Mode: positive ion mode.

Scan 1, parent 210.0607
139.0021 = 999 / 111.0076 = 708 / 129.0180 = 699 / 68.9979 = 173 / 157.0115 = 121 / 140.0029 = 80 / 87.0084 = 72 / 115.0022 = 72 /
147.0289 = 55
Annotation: [M+NH4]+ of C6H8O7, probably Citric acid, O=C(O)CC(O)(CC(=O)O)C(=O)O. Estimated probability 0.79. Retention time: 21 s.
Chance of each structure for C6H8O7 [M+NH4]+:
Citric acid, O=C(O)CC(O)(CC(=O)O)C(=O)O 79%
not listed 21%
Peak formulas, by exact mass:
147.0289 C5H7O5+
129.0180 C5H5O4+
115.0022 C4H3O4+
111.0076 C5H3O3+
87.0084 C3H3O3+
68.9979 C3HO2+

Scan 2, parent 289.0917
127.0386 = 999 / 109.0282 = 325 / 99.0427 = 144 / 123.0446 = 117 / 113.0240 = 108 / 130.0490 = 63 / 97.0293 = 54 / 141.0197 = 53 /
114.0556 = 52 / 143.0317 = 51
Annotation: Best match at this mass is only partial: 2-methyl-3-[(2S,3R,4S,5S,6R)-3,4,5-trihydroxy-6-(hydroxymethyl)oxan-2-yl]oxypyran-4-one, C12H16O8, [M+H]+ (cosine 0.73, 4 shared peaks). No confident formula. Losses from the precursor: C6H10O5 to 127.0386, C6H12O6 to 109.0282. Small ions: 130.0490 C5H8NO3+, 123.0446 C7H7O2+, 114.0556 C5H8NO2+, 113.0240 C5H5O3+. Retention time: 26 s.

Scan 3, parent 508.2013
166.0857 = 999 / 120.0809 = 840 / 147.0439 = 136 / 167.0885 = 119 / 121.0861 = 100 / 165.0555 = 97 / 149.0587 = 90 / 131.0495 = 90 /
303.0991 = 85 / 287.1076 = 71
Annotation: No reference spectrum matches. No confident formula. Small ions: 120.0809 C8H10N+. Often a marker: 120.0809 (phenylalanine immonium); isomers are possible. Retention time: 33 s.

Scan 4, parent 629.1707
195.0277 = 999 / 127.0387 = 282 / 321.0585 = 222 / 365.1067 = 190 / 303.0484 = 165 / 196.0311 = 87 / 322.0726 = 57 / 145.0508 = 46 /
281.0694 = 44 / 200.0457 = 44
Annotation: Tentative composition C27H33O17+. Retention time: 36 s.

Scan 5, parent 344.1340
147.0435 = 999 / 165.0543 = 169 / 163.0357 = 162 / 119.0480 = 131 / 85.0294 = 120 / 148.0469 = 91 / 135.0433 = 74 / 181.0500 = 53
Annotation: Tentatively Coumaroyl Hexoside, O=C(C=Cc1ccc(O)cc1)OC1OC(CO)C(O)C(O)C1O or a related isomer (C15H18O8, [M+NH4]+). Estimated probability 0.57. Retention time: 101 s.
Chance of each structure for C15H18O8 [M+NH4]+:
Coumaroyl Hexoside, O=C(C=Cc1ccc(O)cc1)OC1OC(CO)C(O)C(O)C1O 57%
O=C(C=Cc1ccccc1O)OC1OC(CO)C(O)C(O)C1O 5%
O=C(C=Cc1ccc(O)cc1)OCC1OC(O)C(O)C(O)C1O 4%
O=C(O)C=Cc1ccc(OC2OC(CO)C(O)C(O)C2O)cc1 4%
not listed 30%
Peak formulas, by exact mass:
181.0500 C9H9O4+
165.0543 C9H9O3+
147.0435 C9H7O2+
135.0433 C8H7O2+

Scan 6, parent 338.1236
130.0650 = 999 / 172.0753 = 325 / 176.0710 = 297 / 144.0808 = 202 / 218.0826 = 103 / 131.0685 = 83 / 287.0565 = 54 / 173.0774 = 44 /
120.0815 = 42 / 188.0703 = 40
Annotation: Tentatively N-glucopyranosyl indole-3-acetic acid, O=C(O)Cc1cn(C2OC(CO)C(O)C(O)C2O)c2ccccc12 (C16H19NO7, [M+H]+). Estimated probability 0.67. Retention time: 181 s.
Chance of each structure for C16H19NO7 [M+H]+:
N-glucopyranosyl indole-3-acetic acid, O=C(O)Cc1cn(C2OC(CO)C(O)C(O)C2O)c2ccccc12 67%
not listed 33%
Peak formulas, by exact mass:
188.0703 C11H10NO2+
176.0710 C10H10NO2+
172.0753 C11H10NO+
144.0808 C10H10N+
130.0650 C9H8N+
120.0815 C8H10N+

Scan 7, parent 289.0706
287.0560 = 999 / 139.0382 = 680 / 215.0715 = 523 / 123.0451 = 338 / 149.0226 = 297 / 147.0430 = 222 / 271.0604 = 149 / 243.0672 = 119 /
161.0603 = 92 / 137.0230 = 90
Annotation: C15H13O6+; most likely C15H12O6 as [M+H]+. No structure assigned. Retention time: 185 s.

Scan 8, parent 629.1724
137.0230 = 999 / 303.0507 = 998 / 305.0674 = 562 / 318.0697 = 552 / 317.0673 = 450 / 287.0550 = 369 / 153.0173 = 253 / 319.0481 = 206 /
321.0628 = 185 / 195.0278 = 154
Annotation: C27H33O17+; most likely C27H32O17 as [M+H]+. No structure assigned. A better scan would help confirm this. Estimated probability 0.88. Retention time: 185 s.
Peak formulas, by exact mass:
303.0507 C15H11O7+
287.0550 C15H11O6+
195.0278 C9H7O5+
153.0173 C7H5O4+
137.0230 C7H5O3+

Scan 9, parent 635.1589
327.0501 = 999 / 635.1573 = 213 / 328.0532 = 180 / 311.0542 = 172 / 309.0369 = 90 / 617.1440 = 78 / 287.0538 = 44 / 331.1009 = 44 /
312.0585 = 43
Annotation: C27H32NaO16+; most likely C27H32O16 as [M+Na]+. No structure assigned. Estimated probability 0.72. Retention time: 187 s.
Peak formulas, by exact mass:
635.1573 C27H32NaO16+ (precursor)
327.0501 C17H11O7+
311.0542 C17H11O6+
309.0369 C15H10NaO6+

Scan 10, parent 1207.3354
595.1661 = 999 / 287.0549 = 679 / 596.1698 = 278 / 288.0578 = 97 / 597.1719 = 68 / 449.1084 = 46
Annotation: Tentative composition C54H63O31+. This ion alone may not settle the call. Much of the strong signal is not assigned to this ion. Retention time: 192 s.

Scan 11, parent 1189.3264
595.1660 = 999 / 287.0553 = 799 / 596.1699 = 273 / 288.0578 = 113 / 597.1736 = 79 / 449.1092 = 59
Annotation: Tentative composition C54H61O30+. Much of the strong signal is not assigned to this ion. Retention time: 193 s.

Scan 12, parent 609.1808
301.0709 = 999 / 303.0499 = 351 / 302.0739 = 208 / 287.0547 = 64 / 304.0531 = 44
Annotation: C28H33O15+; most likely C28H33O15 as [M]+. No structure assigned. Estimated probability 0.71. Retention time: 199 s.
Peak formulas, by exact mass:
303.0499 C15H11O7+
301.0709 C16H13O6+
287.0547 C15H11O6+

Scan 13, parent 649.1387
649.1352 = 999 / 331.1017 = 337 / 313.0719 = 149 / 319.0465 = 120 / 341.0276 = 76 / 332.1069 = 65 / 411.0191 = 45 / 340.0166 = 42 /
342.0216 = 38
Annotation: Likely myricetin-3-rutinoside, CC1OC(OCC2OC(Oc3c(-c4cc(O)c(O)c(O)c4)oc4cc(O)cc(O)c4c3=O)C(O)C(O)C2O)C(O)C(O)C1O or a close isomer (C27H30O17, [M+Na]+). Class: Flavonoids. Estimated probability 0.82. Retention time: 213 s.
Chance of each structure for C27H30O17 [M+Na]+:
myricetin-3-rutinoside, CC1OC(OCC2OC(Oc3c(-c4cc(O)c(O)c(O)c4)oc4cc(O)cc(O)c4c3=O)C(O)C(O)C2O)C(O)C(O)C1O 16%
not listed 84%
Peak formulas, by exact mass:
649.1352 C27H30NaO17+ (precursor)
411.0191 C16H11O13+
342.0216 C13H10O11+•
331.1017 C14H19O9+
313.0719 C17H13O6+

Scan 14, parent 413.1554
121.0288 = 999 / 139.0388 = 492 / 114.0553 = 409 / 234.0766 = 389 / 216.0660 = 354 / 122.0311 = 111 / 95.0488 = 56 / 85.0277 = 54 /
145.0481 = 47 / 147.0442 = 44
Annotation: Tentative composition C18H25N2O9+. Estimated probability 0.69. Retention time: 216 s.
Chance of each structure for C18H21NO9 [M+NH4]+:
N#CC(=CCOC1OC(CO)C(O)C(O)C1O)COC(=O)c1ccc(O)cc1 28%
N#CC(=CCO)COC1OC(COC(=O)c2ccc(O)cc2)C(O)C(O)C1O 19%
C=C(COC(=O)c1ccc(O)cc1)C(C#N)OC1OC(CO)C(O)C(O)C1O 19%
not listed 34%
Peak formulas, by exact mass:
234.0766 C12H12NO4+
216.0660 C12H10NO3+
147.0442 C9H7O2+
139.0388 C7H7O3+
121.0288 C7H5O2+
114.0553 C5H8NO2+
95.0488 C6H7O+
85.0277 C4H5O2+

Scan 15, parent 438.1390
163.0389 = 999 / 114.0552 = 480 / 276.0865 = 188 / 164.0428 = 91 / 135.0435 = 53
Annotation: Tentative composition C20H24NO10+. Estimated probability 0.76. Retention time: 224 s.
Peak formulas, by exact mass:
276.0865 C14H14NO5+
163.0389 C9H7O3+
135.0435 C8H7O2+
114.0552 C5H8NO2+

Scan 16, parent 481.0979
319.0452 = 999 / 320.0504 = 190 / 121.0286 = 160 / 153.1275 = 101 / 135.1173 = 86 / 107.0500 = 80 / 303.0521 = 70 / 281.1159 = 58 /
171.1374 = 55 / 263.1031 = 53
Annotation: Tentatively Quercetagitrin, O=c1c(O)c(-c2ccc(O)c(O)c2)oc2cc(OC3OC(CO)C(O)C(O)C3O)c(O)c(O)c12 or a related isomer (C21H20O13, [M+H]+). Estimated probability 0.58. Retention time: 232 s.
Chance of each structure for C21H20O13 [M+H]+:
Myricetin-3-O-galactoside, O=c1c(OC2OC(CO)C(O)C(O)C2O)c(-c2cc(O)c(O)c(O)c2)oc2cc(O)cc(O)c12 11%
Gossypin, O=c1c(O)c(-c2ccc(O)c(O)c2)oc2c(OC3OC(CO)C(O)C(O)C3O)c(O)cc(O)c12 4%
Quercetagitrin, O=c1c(O)c(-c2ccc(O)c(O)c2)oc2cc(OC3OC(CO)C(O)C(O)C3O)c(O)c(O)c12 3%
myricetin 7-O-glucopyranoside, O=c1c(O)c(-c2cc(O)c(O)c(O)c2)oc2cc(OC3OC(CO)C(O)C(O)C3O)cc(O)c12 3%
not listed 79%
Peak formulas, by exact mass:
319.0452 C15H11O8+
281.1159 C18H17O3+
135.1173 C10H15+
121.0286 C7H5O2+
107.0500 C7H7O+

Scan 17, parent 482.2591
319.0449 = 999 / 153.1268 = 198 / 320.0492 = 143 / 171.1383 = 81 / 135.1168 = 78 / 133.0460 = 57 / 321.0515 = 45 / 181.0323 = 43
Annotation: Tentative composition C21H40NO11+. The call may need more than this one scan. Much of the strong signal is not assigned to this ion. Retention time: 233 s.

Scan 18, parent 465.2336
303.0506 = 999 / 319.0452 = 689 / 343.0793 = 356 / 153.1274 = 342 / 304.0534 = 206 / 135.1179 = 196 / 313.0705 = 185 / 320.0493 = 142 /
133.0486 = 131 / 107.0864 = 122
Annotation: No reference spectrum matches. No confident formula. Small ions: 153.1274 C10H17O+. Retention time: 233 s.

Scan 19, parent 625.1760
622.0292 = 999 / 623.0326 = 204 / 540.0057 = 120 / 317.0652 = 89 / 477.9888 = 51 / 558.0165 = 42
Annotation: Ion formula C28H33O16+; adduct and structure open. Much of the strong signal is not assigned to this ion. Retention time: 240 s.

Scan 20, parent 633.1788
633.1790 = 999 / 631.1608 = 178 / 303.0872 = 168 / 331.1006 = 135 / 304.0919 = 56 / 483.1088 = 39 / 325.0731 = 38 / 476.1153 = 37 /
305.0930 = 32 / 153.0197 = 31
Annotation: Ion formula C28H34NaO15+; adduct and structure open. Class: Flavonoids. Estimated probability 0.99. Retention time: 246 s.
Peak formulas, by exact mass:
633.1790 C28H34NaO15+ (precursor)
483.1088 C19H24NaO13+
325.0731 C9H18NaO11+
303.0872 C16H15O6+

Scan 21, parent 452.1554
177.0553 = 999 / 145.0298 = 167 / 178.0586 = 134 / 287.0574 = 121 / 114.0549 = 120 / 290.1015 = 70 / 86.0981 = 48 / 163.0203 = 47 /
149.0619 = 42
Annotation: Tentative composition C21H26NO10+. Estimated probability 0.71. Retention time: 249 s.
Chance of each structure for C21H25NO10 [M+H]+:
5-O-Feruloylnigrumin, COc1cc(C=CC(=O)OCC(C#N)=CCOC2OC(CO)C(O)C(O)C2O)ccc1O 29%
not listed 71%
Peak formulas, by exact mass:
290.1015 C15H16NO5+
177.0553 C10H9O3+
114.0549 C5H8NO2+

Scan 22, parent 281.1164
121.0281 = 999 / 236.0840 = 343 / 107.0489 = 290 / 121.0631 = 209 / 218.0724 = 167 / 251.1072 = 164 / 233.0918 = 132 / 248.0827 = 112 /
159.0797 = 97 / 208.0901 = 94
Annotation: Tentative composition C18H17O3+. Estimated probability 0.86. Retention time: 250 s.
Chance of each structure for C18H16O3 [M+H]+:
CC(C)c1oc2ccccc2c1C(=O)c1ccc(O)cc1 15%
Asparenyol, COc1ccc(OCC=CC#Cc2ccc(O)cc2)cc1 5%
not listed 80%
Peak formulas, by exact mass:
251.1072 C17H15O2+
248.0827 C17H12O2+•
236.0840 C16H12O2+•
218.0724 C16H10O+•
159.0797 C11H11O+
121.0281 C7H5O2+
107.0489 C7H7O+

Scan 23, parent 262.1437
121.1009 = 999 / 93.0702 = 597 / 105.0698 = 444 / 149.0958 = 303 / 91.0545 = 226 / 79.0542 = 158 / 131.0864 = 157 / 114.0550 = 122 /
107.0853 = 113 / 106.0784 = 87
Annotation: C15H20NO3+; most likely C15H19NO3 as [M+H]+. No structure assigned. Estimated probability 0.77. Retention time: 258 s.
Peak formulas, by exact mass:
149.0958 C10H13O+
131.0864 C10H11+
121.1009 C9H13+
114.0550 C5H8NO2+
107.0853 C8H11+
105.0698 C8H9+
93.0702 C7H9+
91.0545 C7H7+
79.0542 C6H7+

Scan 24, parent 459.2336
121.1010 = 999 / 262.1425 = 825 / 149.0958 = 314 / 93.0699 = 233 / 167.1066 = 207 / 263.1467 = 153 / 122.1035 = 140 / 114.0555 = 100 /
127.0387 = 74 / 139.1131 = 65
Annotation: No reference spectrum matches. No confident formula. Small ions: 121.1010 C9H13+, 114.0555 C5H8NO2+, 93.0699 C7H9+. Retention time: 258 s.

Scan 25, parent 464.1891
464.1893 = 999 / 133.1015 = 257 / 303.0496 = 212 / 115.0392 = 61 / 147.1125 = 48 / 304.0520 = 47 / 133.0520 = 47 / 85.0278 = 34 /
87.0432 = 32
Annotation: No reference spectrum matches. No confident formula. Small ions: 147.1125 C6H15N2O2+, 133.1015 C10H13+, 115.0392 C5H7O3+, 87.0432 C4H7O2+, 85.0278 C4H5O2+. Retention time: 260 s.

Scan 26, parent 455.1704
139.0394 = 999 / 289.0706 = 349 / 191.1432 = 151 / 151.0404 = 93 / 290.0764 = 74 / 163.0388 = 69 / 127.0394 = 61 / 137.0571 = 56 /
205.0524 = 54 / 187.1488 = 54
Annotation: Tentative composition C25H27O8+. Estimated probability 0.76. Retention time: 264 s.
Peak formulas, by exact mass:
289.0706 C15H13O6+
191.1432 C13H19O+
187.1488 C14H19+
163.0388 C9H7O3+
139.0394 C7H7O3+
127.0394 C6H7O3+

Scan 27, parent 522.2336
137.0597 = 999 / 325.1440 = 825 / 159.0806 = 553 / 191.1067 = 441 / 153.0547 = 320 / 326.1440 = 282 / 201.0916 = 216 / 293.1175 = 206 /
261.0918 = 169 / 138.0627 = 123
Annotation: Tentative composition C26H36NO10+. Estimated probability 0.89. Retention time: 286 s.
Peak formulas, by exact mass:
326.1440 C12H24NO9+
325.1440 C20H21O4+
261.0918 C18H13O2+
201.0916 C13H13O2+
191.1067 C12H15O2+
159.0806 C11H11O+
153.0547 C8H9O3+
137.0597 C8H9O2+

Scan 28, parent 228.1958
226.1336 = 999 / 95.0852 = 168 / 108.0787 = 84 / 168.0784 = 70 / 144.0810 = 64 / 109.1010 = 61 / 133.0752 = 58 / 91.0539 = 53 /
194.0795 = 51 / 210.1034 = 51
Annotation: Ion formula C13H26NO2+; adduct and structure open. Much of the strong signal is not assigned to this ion. Retention time: 328 s.

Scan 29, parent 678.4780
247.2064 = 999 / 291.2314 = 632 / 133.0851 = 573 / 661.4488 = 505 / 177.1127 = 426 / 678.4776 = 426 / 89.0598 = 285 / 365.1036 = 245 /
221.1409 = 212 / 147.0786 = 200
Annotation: Tentative composition C35H68NO11+. Estimated probability 0.78. Retention time: 456 s.
Peak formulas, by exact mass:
678.4776 C35H68NO11+ (precursor)
661.4488 C35H65O11+
291.2314 C19H31O2+
247.2064 C17H27O+
221.1409 C13H19NO2+•
177.1127 C8H17O4+
133.0851 C6H13O3+
89.0598 C4H9O2+

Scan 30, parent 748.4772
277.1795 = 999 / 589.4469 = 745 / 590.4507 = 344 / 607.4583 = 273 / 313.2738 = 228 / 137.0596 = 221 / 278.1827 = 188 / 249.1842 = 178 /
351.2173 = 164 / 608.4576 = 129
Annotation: Tentative composition C38H71NO11P+. Estimated probability 0.59. Retention time: 501 s.
Peak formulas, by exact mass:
608.4576 C36H65O5P+•
607.4583 C36H63O7+
589.4469 C36H61O6+
351.2173 C20H31O5+
313.2738 C19H37O3+
277.1795 C17H25O3+
249.1842 C16H25O2+
137.0596 C8H9O2+

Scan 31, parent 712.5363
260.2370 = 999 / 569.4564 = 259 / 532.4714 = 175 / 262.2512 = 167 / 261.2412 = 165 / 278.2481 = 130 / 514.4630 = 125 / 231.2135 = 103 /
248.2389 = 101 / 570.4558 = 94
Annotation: Tentatively the lipid HexCer 34:3;O3 (C40H73NO9, [M+H]+). Estimated probability 0.58. Retention time: 573 s.
Peak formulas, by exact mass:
569.4564 C37H61O4+
532.4714 C34H62NO3+
514.4630 C34H60NO2+
278.2481 C18H32NO+
260.2370 C18H30N+

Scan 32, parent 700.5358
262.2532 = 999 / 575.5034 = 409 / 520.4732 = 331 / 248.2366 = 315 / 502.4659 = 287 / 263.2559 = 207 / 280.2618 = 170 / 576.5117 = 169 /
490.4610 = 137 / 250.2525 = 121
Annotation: Probably HexCer 33:2;O3, C39H73NO9, as [M+H]+. Estimated probability 0.89. Retention time: 579 s.
Peak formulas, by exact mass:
576.5117 C37H68O4+•
575.5034 C37H67O4+
520.4732 C33H62NO3+
490.4610 C32H60NO2+
262.2532 C18H32N+
250.2525 C17H32N+
248.2366 C17H30N+

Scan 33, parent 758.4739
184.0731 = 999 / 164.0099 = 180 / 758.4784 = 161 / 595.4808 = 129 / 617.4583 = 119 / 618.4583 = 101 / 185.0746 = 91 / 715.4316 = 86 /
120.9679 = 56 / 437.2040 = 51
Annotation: Tentative composition C41H70NNaO8P+. Class: Glycerophospholipids. Estimated probability 0.83. Retention time: 582 s.
Peak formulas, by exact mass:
758.4784 C41H70NNaO8P+ (precursor)
715.4316 C39H65NaO8P+
617.4583 C37H64NO4P+•
120.9679 C2H2O4P+

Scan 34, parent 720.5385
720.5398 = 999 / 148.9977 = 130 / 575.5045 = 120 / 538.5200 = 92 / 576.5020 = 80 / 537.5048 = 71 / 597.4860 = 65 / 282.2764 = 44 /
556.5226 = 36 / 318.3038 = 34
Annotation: Ion formula C40H75NNaO8+; adduct and structure open. Class: Sphingolipids. This ion alone may not settle the call. Estimated probability 0.98. Retention time: 607 s.
Peak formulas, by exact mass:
720.5398 C40H75NNaO8+ (precursor)
575.5045 C37H67O4+
556.5226 C38H68O2+•
538.5200 C34H68NO3+
537.5048 C38H65O+

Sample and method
Source given for the study: food metagenome
Instrument: maXis
Extract: ethanol
Food description: cassis pate de fruit
Method: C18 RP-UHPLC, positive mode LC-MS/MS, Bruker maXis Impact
Study: GFOP - Food - Plate22 grain complex
